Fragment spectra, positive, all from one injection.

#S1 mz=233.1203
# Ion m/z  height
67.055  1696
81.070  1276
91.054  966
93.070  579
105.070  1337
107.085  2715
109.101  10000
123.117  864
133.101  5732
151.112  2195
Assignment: Tentative formulas, best first: C11H21O3S+ (94% of fragment height). Assuming C11H21O3S+: fragment formulas: 151.112 C10H15O+, 133.101 C10H13+, 123.117 C9H15+, 109.101 C8H13+, 107.085 C8H11+, 105.070 C8H9+, 93.070 C7H9+, 91.054 C7H7+, 81.070 C6H9+, 67.055 C5H7+. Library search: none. Eluted at 3.7 min.

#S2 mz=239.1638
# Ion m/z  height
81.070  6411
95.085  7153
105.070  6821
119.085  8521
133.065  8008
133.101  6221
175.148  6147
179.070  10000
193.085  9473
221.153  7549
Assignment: Precursor loses H2O to 221.153, CH2O2 + H2O to 175.148. Small ions: 133.101 C10H13+, 119.085 C9H11+, 105.070 C8H9+, 95.085 C7H11+, 81.070 C6H9+. No confident formula. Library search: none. Eluted at 3.7 min.

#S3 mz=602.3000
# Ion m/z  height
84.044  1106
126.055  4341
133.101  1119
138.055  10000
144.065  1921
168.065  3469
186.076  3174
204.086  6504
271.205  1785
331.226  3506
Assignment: Tentative composition C29H48NO10S+. Confidence 0.61. Eluted at 3.7 min.
Annotated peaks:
m/z 84.044 C4H6NO+
m/z 126.055 C6H8NO2+
m/z 133.101 C10H13+
m/z 138.055 C7H8NO2+
m/z 144.065 C6H10NO3+
m/z 168.065 C8H10NO3+
m/z 186.076 C8H12NO4+
m/z 204.086 C8H14NO5+
m/z 271.205 C19H27O+
m/z 331.226 C21H31O3+

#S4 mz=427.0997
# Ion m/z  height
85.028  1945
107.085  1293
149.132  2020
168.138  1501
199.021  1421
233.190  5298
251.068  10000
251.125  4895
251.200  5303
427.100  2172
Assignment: Ion C20H20NaO9+, likely [M+Na]+ of C20H20O9; structure open. Eluted at 3.7 min.

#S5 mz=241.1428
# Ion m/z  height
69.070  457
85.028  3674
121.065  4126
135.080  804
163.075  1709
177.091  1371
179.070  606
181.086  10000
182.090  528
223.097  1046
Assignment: Ion C13H21O4+, likely [M+H]+ of C13H20O4; structure open. Confidence 0.77. Eluted at 3.7 min.
Annotated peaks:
m/z 69.070 C5H9+
m/z 85.028 C4H5O2+
m/z 121.065 C8H9O+
m/z 135.080 C9H11O+
m/z 163.075 C10H11O2+
m/z 177.091 C11H13O2+
m/z 179.070 C10H11O3+
m/z 181.086 C10H13O3+

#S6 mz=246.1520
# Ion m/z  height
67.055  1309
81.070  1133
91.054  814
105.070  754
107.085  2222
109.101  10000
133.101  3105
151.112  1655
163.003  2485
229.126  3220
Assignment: Ion C12H24NO2S+, likely [M+NH4]+ of C12H20O2S; structure open. Confidence 0.77. Eluted at 3.7 min.
Annotated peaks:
m/z 67.055 C5H7+
m/z 81.070 C6H9+
m/z 91.054 C7H7+
m/z 105.070 C8H9+
m/z 107.085 C8H11+
m/z 109.101 C8H13+
m/z 133.101 C10H13+
m/z 151.112 C10H15O+
m/z 229.126 C12H21O2S+

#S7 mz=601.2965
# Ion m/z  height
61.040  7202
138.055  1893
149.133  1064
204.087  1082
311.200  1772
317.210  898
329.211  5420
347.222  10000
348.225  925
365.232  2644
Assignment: Small ions: 149.133 C11H17+, 138.055 C7H8NO2+. Tentative formulas, best first: C28H45N2O12+ (100% of fragment height). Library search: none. Eluted at 3.7 min.

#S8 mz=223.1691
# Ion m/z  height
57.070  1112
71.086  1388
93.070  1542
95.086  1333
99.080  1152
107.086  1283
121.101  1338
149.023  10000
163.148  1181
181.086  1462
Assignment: Ion formula C14H23O2+; adduct and structure open. Confidence 0.97. Eluted at 3.7 min.
Annotated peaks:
m/z 57.070 C4H9+
m/z 71.086 C5H11+
m/z 93.070 C7H9+
m/z 95.086 C7H11+
m/z 99.080 C6H11O+
m/z 107.086 C8H11+
m/z 121.101 C9H13+
m/z 163.148 C12H19+

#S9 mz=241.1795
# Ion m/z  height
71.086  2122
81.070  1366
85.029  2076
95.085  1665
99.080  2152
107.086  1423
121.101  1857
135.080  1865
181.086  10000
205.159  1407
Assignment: Ion formula C14H25O3+; adduct and structure open. Confidence 0.98. Eluted at 3.8 min.
Annotated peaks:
m/z 71.086 C5H11+
m/z 81.070 C6H9+
m/z 85.029 C4H5O2+
m/z 95.085 C7H11+
m/z 99.080 C6H11O+
m/z 107.086 C8H11+
m/z 121.101 C9H13+
m/z 205.159 C14H21O+

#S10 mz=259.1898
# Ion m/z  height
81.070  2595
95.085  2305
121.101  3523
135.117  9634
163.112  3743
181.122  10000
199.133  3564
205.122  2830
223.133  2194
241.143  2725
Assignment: Tentative composition C14H27O4+. Confidence 0.59. Eluted at 3.8 min.
Annotated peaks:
m/z 81.070 C6H9+
m/z 95.085 C7H11+
m/z 121.101 C9H13+
m/z 135.117 C10H15+
m/z 163.112 C11H15O+
m/z 181.122 C11H17O2+
m/z 199.133 C11H19O3+

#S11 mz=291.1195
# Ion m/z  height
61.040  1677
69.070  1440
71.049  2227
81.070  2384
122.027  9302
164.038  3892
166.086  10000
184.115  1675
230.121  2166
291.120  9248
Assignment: Tentative composition C14H20NaO5+. Another ion of the same compound would help confirm this. Much of the strong signal is not assigned to this ion. Eluted at 3.8 min.

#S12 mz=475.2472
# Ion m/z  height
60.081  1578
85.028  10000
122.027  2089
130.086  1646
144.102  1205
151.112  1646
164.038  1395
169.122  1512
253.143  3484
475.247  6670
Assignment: Ion C22H39N2O7S+, likely [M+H]+ of C22H38N2O7S; structure open. Confidence 0.79. Eluted at 3.8 min.
Annotated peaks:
m/z 60.081 C3H10N+
m/z 85.028 C4H5O2+
m/z 122.027 C3H8NO2S+
m/z 130.086 C6H12NO2+
m/z 144.102 C7H14NO2+
m/z 151.112 C10H15O+
m/z 164.038 C5H10NO3S+
m/z 169.122 C10H17O2+
m/z 253.143 C14H21O4+
m/z 475.247 C22H39N2O7S+ (precursor)
Ranked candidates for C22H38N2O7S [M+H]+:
CCCCCC=CC(CC(=O)OC(CC(=O)[O-])C[N+](C)(C)C)SCC(NC(C)=O)C(=O)O (in silico) 0.15
not listed 0.85

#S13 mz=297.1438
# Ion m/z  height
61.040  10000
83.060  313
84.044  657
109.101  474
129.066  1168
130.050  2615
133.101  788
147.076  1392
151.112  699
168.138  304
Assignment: Tentative composition C14H21N2O5+. The call may need more than this one scan. Confidence 0.69. Eluted at 3.8 min.
Annotated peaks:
m/z 84.044 C4H6NO+
m/z 109.101 C8H13+
m/z 129.066 C5H9N2O2+
m/z 130.050 C5H8NO3+
m/z 133.101 C10H13+
m/z 147.076 C5H11N2O3+
m/z 151.112 C10H15O+

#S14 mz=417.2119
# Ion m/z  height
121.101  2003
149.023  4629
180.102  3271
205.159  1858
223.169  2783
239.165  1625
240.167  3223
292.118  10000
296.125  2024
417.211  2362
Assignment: Ion C20H33O9+, likely [M+H]+ of C20H32O9; structure open. This scan alone may not settle the call. Confidence 0.72. Eluted at 3.8 min.
Annotated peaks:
m/z 121.101 C9H13+
m/z 149.023 C8H5O3+
m/z 205.159 C14H21O+
m/z 223.169 C14H23O2+
m/z 239.165 C14H23O3+
m/z 296.125 C15H20O6+•
m/z 417.211 C20H33O9+ (precursor)

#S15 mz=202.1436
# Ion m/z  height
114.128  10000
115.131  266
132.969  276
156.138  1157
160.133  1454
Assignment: Likely N-Acetylaminooctanoic acid, CCCCCCC(NC(C)=O)C(=O)O (C10H19NO3, [M+H]+). Likely class: Carboxylic acids and derivatives. Confidence 0.73. Eluted at 3.8 min.
Annotated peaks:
m/z 114.128 C7H16N+
m/z 156.138 C9H18NO+
m/z 160.133 C8H18NO2+
Ranked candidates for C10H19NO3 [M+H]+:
N-Acetylaminooctanoic acid, CCCCCCC(NC(C)=O)C(=O)O 0.73
not listed 0.27

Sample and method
Species: Homo sapiens
Mass spectrometer: Q Exactive
Preparation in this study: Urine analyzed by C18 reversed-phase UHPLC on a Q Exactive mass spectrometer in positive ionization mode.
Clinical group: healthy
Method: C18 RP-UHPLC positive mode, Q Exactive
Material: urine
Data set: SEED Grants - - Urine
